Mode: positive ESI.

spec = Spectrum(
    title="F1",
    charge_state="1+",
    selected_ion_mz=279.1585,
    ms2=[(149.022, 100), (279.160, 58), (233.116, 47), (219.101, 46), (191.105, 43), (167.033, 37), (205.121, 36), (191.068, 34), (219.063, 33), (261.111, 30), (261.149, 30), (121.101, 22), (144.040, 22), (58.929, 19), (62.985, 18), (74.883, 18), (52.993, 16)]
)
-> C16H23O4+; most likely C16H22O4 as [M+H]+. No structure assigned. Likely class: Benzene and substituted derivatives. (p = 0.84). Retention time: 0.1 min.
Assigned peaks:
- 121.101 = C9H13+
- 149.022 = C8H5O3+
- 167.033 = C8H7O4+
- 191.105 = C12H15O2+ (loss of C4H8O2)
- 205.121 = C13H17O2+ (loss of C3H6O2)
- 219.101 = C13H15O3+ (loss of C3H8O)
- 233.116 = C14H17O3+ (loss of C2H6O)
- 279.160 = C16H23O4+ (precursor)

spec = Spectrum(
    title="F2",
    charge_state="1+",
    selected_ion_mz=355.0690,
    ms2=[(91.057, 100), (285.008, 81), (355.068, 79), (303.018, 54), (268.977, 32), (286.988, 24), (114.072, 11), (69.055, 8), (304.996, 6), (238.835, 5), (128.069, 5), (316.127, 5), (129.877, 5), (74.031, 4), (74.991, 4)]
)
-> Likely siloxane background ion. A better scan would help confirm this. (p = 0.93). Retention time: 0.1 min.

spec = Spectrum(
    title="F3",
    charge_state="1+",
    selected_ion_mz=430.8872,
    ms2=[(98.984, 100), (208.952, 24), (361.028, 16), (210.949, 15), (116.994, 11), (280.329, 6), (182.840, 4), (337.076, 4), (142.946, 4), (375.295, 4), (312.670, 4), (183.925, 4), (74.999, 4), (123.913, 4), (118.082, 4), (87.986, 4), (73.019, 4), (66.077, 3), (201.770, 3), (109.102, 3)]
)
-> Likely inorganic or metal-containing ion. (p = 0.80). Retention time: 0.1 min.

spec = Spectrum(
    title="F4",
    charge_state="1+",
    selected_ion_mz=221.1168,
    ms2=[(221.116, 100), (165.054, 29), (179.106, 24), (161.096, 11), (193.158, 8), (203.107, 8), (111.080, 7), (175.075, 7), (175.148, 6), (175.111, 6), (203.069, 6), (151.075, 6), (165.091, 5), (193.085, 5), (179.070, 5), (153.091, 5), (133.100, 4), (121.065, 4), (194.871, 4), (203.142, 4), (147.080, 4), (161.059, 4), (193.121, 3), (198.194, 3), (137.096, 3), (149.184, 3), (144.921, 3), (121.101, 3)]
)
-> C13H17O3+; most likely C13H16O3 as [M+H]+. No structure assigned. (p = 0.73). Retention time: 0.2 min.
Assigned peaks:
- 111.080 = C7H11O+
- 121.065 = C8H9O+
- 121.101 = C9H13+
- 133.100 = C10H13+ (loss of C3H4O3)
- 137.096 = C9H13O+ (loss of C4H4O2)
- 147.080 = C10H11O+ (loss of C3H6O2)
- 151.075 = C9H11O2+ (loss of C4H6O)
- 153.091 = C9H13O2+ (loss of C4H4O)
- 161.059 = C10H9O2+ (loss of C3H8O)
- 161.096 = C11H13O+ (loss of C2H4O2)
- 165.054 = C9H9O3+ (loss of C4H8)
- 165.091 = C10H13O2+ (loss of C3H4O)
- 175.075 = C11H11O2+ (loss of C2H6O)
- 175.111 = C12H15O+ (loss of CH2O2)
- 179.070 = C10H11O3+ (loss of C3H6)
- 179.106 = C11H15O2+ (loss of C2H2O)
- 193.085 = C11H13O3+ (loss of C2H4)
- 193.121 = C12H17O2+ (loss of CO)
- 203.107 = C13H15O2+ (loss of H2O)
- 221.116 = C13H17O3+ (precursor)

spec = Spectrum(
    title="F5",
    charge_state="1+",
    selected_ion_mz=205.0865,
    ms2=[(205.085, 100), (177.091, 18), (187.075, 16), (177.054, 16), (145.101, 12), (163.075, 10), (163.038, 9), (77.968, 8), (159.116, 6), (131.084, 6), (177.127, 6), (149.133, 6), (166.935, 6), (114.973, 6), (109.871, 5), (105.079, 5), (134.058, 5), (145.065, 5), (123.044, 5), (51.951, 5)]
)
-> Ion formula probably C12H13O3+. A better scan would help confirm this. (p = 0.85). Retention time: 0.5 min.
Assigned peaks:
- 123.044 = C7H7O2+ (loss of C5H6O)
- 131.084 = C10H11+ (loss of C2H2O3)
- 145.065 = C10H9O+ (loss of C2H4O2)
- 163.038 = C9H7O3+ (loss of C3H6)
- 163.075 = C10H11O2+ (loss of C2H2O)
- 177.054 = C10H9O3+ (loss of C2H4)
- 177.091 = C11H13O2+ (loss of CO)
- 187.075 = C12H11O2+ (loss of H2O)
- 205.085 = C12H13O3+ (precursor)

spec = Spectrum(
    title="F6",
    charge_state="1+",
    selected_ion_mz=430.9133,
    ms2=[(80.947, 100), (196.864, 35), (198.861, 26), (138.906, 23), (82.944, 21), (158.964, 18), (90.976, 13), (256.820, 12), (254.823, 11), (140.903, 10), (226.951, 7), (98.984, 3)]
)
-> Likely inorganic or metal-containing ion. (p = 0.80). Retention time: 0.6 min.

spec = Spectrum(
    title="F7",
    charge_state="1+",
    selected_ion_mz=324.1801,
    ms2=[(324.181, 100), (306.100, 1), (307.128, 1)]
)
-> Ion formula probably C17H26NO5+. A better scan would help confirm this. Retention time: 0.6 min.

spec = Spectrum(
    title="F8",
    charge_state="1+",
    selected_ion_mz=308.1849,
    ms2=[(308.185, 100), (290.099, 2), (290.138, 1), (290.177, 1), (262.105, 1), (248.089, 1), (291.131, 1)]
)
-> Ion formula probably C17H26NO4+. A better scan would help confirm this. Retention time: 0.7 min.

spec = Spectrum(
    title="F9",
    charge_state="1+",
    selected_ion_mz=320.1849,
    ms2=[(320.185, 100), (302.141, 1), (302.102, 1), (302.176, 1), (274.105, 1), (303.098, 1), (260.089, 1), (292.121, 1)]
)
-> Ion formula probably C18H26NO4+. A better scan would help confirm this. Retention time: 0.7 min.

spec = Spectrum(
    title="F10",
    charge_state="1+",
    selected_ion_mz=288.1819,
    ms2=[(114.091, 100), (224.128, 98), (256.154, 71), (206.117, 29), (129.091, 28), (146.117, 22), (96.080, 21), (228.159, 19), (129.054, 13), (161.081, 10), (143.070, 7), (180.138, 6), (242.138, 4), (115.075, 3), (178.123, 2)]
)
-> Low-mass fragments fit 146.117 C7H16NO2+, 143.070 C7H11O3+, 129.091 C7H13O2+, 129.054 C6H9O3+, 114.091 C6H12NO+, 96.080 C6H10N+. Retention time: 0.7 min.

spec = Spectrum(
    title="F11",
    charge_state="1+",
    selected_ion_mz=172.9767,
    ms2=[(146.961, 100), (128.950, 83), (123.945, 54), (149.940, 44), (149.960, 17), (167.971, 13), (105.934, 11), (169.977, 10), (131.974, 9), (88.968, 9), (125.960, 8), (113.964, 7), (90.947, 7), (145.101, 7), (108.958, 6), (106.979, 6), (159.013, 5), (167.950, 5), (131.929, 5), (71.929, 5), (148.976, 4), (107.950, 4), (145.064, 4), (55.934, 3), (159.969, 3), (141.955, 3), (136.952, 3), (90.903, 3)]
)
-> Likely inorganic or metal-containing ion. (p = 0.80). Retention time: 0.8 min.

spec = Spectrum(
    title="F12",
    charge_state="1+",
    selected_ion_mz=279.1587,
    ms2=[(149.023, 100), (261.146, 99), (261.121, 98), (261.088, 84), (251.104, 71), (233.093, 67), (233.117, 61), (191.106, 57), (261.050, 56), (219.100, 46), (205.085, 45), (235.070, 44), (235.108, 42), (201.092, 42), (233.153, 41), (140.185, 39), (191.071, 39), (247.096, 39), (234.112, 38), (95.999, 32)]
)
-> C16H23O4+; most likely C16H22O4 as [M+H]+. No structure assigned. Retention time: 0.8 min.

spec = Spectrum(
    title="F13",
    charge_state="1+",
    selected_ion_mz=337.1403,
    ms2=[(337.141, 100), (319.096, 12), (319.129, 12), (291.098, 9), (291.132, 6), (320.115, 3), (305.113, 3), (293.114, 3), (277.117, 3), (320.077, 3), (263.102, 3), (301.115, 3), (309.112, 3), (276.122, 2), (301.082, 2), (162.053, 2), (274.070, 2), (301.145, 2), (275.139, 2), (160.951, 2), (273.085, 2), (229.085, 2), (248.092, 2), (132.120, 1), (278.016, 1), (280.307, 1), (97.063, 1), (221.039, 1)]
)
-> Mass differences fit H2O to 319.129, CH4O to 305.113, C2H6O to 291.098. Retention time: 0.9 min.

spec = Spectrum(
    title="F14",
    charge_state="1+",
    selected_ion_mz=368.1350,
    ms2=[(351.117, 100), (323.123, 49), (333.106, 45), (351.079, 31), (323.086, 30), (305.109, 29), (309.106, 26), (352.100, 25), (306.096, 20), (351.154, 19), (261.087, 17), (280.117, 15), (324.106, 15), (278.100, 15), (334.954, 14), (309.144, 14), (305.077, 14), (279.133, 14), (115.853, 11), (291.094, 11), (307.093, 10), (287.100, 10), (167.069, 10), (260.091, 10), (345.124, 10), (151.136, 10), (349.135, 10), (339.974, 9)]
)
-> Likely metal adduct ion. (p = 0.54). Retention time: 0.9 min.

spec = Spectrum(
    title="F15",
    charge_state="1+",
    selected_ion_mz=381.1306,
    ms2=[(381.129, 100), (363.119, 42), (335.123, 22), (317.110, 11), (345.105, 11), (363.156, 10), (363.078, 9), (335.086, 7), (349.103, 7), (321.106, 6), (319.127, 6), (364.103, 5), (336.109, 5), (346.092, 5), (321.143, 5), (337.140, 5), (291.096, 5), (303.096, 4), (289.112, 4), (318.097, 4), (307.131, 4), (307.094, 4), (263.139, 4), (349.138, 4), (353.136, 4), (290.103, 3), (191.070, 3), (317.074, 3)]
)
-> Likely metal adduct ion. (p = 0.64). Retention time: 1.0 min.

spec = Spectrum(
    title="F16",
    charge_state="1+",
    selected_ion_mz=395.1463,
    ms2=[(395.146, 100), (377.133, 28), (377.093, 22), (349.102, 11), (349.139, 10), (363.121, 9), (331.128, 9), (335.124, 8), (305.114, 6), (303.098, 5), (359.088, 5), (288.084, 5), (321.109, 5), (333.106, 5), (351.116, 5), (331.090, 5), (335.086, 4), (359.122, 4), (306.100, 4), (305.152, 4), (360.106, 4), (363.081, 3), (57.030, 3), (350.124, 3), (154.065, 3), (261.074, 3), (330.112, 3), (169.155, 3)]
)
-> Likely metal adduct ion. (p = 0.67). Retention time: 1.0 min.

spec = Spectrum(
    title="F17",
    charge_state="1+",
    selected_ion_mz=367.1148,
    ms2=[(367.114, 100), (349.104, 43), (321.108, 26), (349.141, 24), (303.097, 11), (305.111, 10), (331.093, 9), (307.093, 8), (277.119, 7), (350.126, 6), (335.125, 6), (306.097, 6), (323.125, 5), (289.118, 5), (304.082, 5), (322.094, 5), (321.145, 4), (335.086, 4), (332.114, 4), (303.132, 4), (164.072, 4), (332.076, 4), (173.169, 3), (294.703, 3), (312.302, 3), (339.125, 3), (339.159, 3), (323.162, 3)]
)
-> The ion is C16H19N2O8+. Retention time: 1.0 min.

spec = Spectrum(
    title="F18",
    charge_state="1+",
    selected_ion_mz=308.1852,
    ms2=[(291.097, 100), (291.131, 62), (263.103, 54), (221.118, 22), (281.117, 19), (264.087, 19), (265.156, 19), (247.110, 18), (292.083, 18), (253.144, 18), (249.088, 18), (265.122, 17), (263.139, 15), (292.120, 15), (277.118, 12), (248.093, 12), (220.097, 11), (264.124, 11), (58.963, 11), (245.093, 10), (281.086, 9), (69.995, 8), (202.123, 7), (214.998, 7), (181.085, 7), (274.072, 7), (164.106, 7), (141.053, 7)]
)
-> Ion formula probably C17H26NO4+. Much of the strong signal is not assigned to this ion. Retention time: 1.0 min.

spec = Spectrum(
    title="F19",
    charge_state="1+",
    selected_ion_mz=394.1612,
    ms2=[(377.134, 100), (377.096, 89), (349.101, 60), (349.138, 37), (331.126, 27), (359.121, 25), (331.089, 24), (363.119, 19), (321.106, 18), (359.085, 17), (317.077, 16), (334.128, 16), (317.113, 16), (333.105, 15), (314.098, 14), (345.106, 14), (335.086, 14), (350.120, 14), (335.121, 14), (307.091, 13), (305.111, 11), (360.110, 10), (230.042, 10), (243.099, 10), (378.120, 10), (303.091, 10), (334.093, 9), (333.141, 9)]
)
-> Mass differences fit NH3 to 377.134, CH5N to 363.119, CH3NO to 349.138, C3H9N to 335.086. Retention time: 1.1 min.

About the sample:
Source given for the study: environmental samples
Mass spectrometer: Q Exactive
Study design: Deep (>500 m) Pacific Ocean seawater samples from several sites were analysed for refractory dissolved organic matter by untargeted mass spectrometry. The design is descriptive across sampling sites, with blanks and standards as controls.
Setting: Station M, Pacific, deep water (>500 m)
Material: deep seawater dissolved organic matter
Study: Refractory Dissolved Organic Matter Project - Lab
